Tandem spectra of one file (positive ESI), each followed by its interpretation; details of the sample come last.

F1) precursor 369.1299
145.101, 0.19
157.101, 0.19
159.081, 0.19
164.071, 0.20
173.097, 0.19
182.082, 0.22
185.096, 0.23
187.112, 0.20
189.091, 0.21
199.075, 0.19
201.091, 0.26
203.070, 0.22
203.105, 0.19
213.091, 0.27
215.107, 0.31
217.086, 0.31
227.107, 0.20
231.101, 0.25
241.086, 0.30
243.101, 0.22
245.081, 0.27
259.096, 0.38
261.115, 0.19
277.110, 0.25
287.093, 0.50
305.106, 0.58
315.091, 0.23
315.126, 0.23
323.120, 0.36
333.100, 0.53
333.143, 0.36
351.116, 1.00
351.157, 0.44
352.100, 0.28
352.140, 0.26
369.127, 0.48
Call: The ion is C16H21N2O8+. A better scan would help confirm this. It comes off at 2.8 min.
Fragment ions: 157.101 C12H13+; 159.081 C11H11O+; 164.071 C9H10NO2+; 173.097 C12H13O+; 182.082 C9H12NO3+; 185.096 C13H13O+; 187.112 C13H15O+; 189.091 C12H13O2+; 199.075 C13H11O2+; 201.091 C13H13O2+; 203.070 C12H11O3+; 213.091 C14H13O2+; 215.107 C14H15O2+; 217.086 C13H13O3+; 227.107 C15H15O2+; 241.086 C15H13O3+; 243.101 C15H15O3+; 245.081 C14H13O4+; 259.096 C15H15O4+; 369.127 precursor

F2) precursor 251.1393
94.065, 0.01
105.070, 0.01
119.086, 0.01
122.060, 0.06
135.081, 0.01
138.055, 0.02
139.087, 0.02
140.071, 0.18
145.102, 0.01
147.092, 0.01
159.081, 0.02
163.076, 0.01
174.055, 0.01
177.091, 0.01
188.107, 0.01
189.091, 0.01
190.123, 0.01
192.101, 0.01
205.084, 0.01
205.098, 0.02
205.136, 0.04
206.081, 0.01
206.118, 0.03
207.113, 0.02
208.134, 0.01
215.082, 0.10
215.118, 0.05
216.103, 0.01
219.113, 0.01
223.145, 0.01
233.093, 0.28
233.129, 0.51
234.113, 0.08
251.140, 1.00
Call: Likely formula C13H18N2O3 ([M+H]+, ion C13H19N2O3+). It comes off at 2.8 min.
Fragment ions: 122.060 C7H8NO+; 138.055 C7H8NO2+; 140.071 C7H10NO2+; 206.118 C12H16NO2+; 207.113 C11H15N2O2+; 215.118 C13H15N2O+; 233.129 C13H17N2O2+; 234.113 C13H16NO3+; 251.140 precursor

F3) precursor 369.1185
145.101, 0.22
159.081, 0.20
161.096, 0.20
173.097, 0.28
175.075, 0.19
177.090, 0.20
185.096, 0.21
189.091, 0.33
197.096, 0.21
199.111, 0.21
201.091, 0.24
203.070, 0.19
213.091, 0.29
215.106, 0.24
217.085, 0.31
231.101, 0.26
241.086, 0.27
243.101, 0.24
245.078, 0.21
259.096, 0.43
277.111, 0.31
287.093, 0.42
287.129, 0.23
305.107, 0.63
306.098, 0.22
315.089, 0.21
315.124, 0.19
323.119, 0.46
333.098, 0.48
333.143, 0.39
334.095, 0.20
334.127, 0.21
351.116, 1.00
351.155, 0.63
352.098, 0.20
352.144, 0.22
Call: Tentative composition C17H21O9+. It comes off at 2.8 min.
Fragment ions: 159.081 C11H11O+; 161.096 C11H13O+; 173.097 C12H13O+; 175.075 C11H11O2+; 177.090 C11H13O2+; 185.096 C13H13O+; 189.091 C12H13O2+; 197.096 C14H13O+; 199.111 C14H15O+; 201.091 C13H13O2+; 203.070 C12H11O3+; 213.091 C14H13O2+; 215.106 C14H15O2+; 217.085 C13H13O3+; 231.101 C14H15O3+; 241.086 C15H13O3+; 259.096 C15H15O4+; 287.093 C16H15O5+; 333.098 C17H17O7+

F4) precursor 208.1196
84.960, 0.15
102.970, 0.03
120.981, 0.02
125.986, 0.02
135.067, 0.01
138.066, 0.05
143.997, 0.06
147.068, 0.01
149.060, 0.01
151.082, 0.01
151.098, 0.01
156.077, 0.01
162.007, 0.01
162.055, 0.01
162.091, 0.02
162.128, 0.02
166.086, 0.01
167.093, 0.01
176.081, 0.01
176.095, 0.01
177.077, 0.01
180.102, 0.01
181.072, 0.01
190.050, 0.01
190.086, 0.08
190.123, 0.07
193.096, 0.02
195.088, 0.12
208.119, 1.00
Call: Tentative composition C9H14N5O+. This ion alone may not settle the call. It comes off at 2.8 min.

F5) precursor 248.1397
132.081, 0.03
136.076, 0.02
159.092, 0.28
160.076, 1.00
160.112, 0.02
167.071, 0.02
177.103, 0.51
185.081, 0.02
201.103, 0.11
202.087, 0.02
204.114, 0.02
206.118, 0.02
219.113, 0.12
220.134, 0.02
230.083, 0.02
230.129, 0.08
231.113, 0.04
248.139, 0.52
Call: Tentatively 3-amino-N-[2-(5-hydroxy-1H-indol-3-yl)ethyl]propanamide, NCCC(=O)NCCc1c[nH]c2ccc(O)cc12 (C13H17N3O2, [M+H]+). Likely class: Indoles and derivatives. It comes off at 2.9 min.
Structure candidates for C13H17N3O2 [M+H]+, most likely first: 68% 3-amino-N-[2-(5-hydroxy-1H-indol-3-yl)ethyl]propanamide, NCCC(=O)NCCc1c[nH]c2ccc(O)cc12; 32% not listed
Fragment ions: 159.092 C10H11N2+; 160.076 C10H10NO+; 177.103 C10H13N2O+; 201.103 C12H13N2O+; 219.113 C12H15N2O2+; 230.129 C13H16N3O+; 248.139 precursor

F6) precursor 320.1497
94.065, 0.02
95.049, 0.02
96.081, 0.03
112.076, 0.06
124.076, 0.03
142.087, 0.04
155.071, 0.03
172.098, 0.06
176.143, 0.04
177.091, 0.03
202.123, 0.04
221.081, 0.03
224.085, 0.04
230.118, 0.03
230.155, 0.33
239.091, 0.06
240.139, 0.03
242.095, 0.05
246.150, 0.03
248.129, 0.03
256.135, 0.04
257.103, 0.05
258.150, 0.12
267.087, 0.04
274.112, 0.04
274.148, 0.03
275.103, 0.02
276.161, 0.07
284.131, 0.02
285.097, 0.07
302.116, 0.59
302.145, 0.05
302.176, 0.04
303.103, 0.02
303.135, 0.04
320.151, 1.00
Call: Tentative composition C17H22NO5+. It comes off at 3.0 min.
Fragment ions: 94.065 C6H8N+; 95.049 C6H7O+; 96.081 C6H10N+; 112.076 C6H10NO+; 124.076 C7H10NO+; 142.087 C7H12NO2+; 155.071 C8H11O3+; 172.098 C8H14NO3+; 176.143 C12H18N+; 177.091 C11H13O2+; 202.123 C13H16NO+; 221.081 C12H13O4+; 230.118 C14H16NO2+; 230.155 C15H20NO+; 239.091 C12H15O5+; 240.139 C16H18NO+; 246.150 C15H20NO2+; 258.150 C16H20NO2+; 302.116 C17H18O5+•; 320.151 precursor

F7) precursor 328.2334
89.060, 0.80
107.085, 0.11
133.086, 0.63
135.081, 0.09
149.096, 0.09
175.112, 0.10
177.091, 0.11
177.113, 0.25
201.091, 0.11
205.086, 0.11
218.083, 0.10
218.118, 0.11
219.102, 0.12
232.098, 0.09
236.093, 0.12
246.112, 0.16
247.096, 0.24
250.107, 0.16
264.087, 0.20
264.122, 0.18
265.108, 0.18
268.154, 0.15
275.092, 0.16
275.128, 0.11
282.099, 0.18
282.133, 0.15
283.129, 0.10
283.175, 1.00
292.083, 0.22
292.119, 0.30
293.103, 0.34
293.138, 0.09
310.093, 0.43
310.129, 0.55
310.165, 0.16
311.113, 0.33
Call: Likely formula C14H30O7 ([M+NH4]+, ion C14H34NO7+). Some main peaks are unassigned, so the spectrum may be mixed. It comes off at 3.0 min.

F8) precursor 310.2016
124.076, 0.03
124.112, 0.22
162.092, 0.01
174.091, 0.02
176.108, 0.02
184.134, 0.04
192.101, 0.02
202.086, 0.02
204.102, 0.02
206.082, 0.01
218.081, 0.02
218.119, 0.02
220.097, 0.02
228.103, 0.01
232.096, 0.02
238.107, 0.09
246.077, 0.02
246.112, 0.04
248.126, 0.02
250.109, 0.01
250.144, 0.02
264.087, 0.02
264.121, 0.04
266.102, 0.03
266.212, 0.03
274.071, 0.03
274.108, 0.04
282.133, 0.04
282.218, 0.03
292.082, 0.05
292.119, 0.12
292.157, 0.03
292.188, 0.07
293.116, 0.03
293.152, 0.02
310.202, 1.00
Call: Tentative composition C17H28NO4+. A better scan would help confirm this. It comes off at 3.0 min.

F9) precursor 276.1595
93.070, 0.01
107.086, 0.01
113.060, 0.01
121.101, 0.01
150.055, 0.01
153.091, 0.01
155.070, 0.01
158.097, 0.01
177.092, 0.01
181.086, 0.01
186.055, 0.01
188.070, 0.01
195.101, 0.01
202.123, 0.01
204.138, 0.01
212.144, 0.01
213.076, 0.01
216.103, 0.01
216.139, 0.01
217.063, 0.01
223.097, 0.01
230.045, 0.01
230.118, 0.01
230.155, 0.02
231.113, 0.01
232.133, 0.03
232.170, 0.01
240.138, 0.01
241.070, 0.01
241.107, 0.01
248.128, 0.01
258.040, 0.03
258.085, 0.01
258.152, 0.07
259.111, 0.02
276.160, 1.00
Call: Likely formula C16H21NO3 ([M+H]+, ion C16H22NO3+). It comes off at 3.0 min.
Structure candidates for C16H21NO3 [M+H]+, most likely first: 20% Annotine, CC12CC34C5CCCN3CC=CC4(O)C1CC5OC2=O; 80% not listed
Fragment ions: 93.070 C7H9+; 107.086 C8H11+; 113.060 C6H9O2+; 121.101 C9H13+; 150.055 C8H8NO2+; 153.091 C9H13O2+; 155.070 C8H11O3+; 158.097 C11H12N+; 177.092 C11H13O2+; 181.086 C10H13O3+; 188.070 C11H10NO2+; 195.101 C11H15O3+; 202.123 C13H16NO+; 204.138 C13H18NO+; 212.144 C15H18N+; 216.103 C13H14NO2+; 216.139 C14H18NO+; 230.118 C14H16NO2+; 230.155 C15H20NO+; 232.133 C14H18NO2+; 232.170 C15H22NO+; 240.138 C16H18NO+; 248.128 C14H18NO3+; 276.160 precursor

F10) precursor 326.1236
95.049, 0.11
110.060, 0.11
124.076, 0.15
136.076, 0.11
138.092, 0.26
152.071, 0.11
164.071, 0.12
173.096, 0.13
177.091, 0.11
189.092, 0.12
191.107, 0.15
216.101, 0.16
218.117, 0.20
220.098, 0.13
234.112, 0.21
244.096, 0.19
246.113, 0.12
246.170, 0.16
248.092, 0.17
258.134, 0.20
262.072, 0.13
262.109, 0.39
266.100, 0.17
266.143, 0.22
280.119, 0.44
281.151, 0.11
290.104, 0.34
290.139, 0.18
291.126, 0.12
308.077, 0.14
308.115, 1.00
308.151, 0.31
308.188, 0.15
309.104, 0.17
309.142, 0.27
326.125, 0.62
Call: Likely formula C15H19NO7 ([M+H]+, ion C15H20NO7+). It comes off at 3.0 min.

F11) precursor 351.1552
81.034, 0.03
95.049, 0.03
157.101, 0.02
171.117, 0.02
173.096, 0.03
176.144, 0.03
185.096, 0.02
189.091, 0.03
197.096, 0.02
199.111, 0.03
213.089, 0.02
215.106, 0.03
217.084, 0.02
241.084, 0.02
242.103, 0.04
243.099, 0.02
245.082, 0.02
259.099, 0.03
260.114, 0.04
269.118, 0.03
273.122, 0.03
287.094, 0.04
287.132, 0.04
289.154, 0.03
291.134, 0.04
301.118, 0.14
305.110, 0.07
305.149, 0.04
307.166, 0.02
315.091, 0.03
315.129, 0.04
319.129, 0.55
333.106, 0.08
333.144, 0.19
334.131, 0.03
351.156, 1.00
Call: Tentative composition C17H23N2O6+. It comes off at 3.0 min.
Fragment ions: 81.034 C5H5O+; 95.049 C6H7O+; 157.101 C12H13+; 171.117 C13H15+; 173.096 C12H13O+; 176.144 C12H18N+; 185.096 C13H13O+; 189.091 C12H13O2+; 197.096 C14H13O+; 199.111 C14H15O+; 242.103 C11H16NO5+; 245.082 C14H13O4+; 289.154 C16H21N2O3+; 291.134 C15H19N2O4+; 301.118 C16H17N2O4+; 305.149 C16H21N2O4+; 307.166 C16H23N2O4+; 319.129 C16H19N2O5+; 333.144 C17H21N2O5+; 351.156 precursor

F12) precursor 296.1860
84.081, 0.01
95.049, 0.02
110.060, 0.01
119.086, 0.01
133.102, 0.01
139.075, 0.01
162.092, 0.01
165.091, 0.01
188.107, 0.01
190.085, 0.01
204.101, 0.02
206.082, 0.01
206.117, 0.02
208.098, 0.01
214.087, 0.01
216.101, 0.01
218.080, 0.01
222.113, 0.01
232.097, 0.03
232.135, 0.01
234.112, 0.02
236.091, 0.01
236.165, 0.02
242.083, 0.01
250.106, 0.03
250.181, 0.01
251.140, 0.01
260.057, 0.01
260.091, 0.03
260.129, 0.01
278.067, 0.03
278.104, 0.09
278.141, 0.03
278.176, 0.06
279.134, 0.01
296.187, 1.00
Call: Tentative composition C16H26NO4+. It comes off at 3.0 min.

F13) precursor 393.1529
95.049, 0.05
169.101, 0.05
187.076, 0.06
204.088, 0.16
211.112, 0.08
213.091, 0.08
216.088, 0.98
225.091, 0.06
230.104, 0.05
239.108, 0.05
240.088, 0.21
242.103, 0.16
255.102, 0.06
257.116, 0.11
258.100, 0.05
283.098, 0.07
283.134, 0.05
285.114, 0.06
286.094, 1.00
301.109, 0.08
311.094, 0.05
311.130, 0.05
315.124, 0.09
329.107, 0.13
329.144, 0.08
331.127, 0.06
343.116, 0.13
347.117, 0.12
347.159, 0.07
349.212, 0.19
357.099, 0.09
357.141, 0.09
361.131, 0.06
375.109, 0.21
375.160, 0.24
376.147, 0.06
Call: Fragments with one fitting formula: 169.101 C13H13+, 95.049 C6H7O+. It comes off at 3.0 min.

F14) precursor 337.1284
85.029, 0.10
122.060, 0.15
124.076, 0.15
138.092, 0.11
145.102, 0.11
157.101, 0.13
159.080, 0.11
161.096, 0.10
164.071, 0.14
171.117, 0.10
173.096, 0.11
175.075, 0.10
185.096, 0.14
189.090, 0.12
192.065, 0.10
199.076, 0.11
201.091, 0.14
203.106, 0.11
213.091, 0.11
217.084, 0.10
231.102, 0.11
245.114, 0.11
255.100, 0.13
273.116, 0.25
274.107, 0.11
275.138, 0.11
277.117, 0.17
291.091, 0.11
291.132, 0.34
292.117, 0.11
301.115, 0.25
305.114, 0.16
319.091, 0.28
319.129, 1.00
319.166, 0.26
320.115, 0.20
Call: Tentative composition C17H21O7+. May be an in-source fragment. It comes off at 3.0 min.

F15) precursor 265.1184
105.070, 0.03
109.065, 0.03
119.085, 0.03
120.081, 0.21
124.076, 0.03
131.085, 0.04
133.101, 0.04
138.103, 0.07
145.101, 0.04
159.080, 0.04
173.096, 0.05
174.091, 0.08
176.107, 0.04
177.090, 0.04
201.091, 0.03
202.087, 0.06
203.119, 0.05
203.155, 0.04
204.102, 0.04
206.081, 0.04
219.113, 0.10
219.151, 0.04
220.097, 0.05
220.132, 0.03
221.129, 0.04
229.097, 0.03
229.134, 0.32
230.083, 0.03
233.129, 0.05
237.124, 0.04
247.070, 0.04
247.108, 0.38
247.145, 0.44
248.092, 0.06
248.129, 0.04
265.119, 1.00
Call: The ion is C13H17N2O4+. It comes off at 3.1 min.
Fragment ions: 105.070 C8H9+; 109.065 C7H9O+; 119.085 C9H11+; 120.081 C8H10N+; 124.076 C7H10NO+; 131.085 C10H11+; 159.080 C11H11O+; 173.096 C12H13O+; 174.091 C11H12NO+; 176.107 C11H14NO+; 202.087 C12H12NO2+; 204.102 C12H14NO2+; 206.081 C11H12NO3+; 219.113 C12H15N2O2+; 220.097 C12H14NO3+; 221.129 C12H17N2O2+; 229.097 C13H13N2O2+; 237.124 C12H17N2O3+; 247.108 C13H15N2O3+; 248.092 C13H14NO4+; 265.119 precursor

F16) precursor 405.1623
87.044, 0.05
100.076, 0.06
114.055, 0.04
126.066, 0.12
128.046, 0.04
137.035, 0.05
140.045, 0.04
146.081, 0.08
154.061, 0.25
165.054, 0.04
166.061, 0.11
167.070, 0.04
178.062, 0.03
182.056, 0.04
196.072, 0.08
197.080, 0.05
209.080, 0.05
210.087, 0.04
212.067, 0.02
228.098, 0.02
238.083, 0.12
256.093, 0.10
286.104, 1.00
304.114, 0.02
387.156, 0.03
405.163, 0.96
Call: Ranked ion formulas (unconfirmed): C15H25N4O9+ (100% of fragment height). Fragments with one fitting formula: 154.061 C6H8N3O2+, 146.081 C6H12NO3+, 126.066 C5H8N3O+, 100.076 C5H10NO+. It comes off at 3.1 min.

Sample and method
Source given for the study: environmental samples
Instrument: Q Exactive
Sample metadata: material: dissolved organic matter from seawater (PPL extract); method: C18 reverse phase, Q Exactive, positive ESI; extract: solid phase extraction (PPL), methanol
Study: Lab ETNP 2017 and 2018
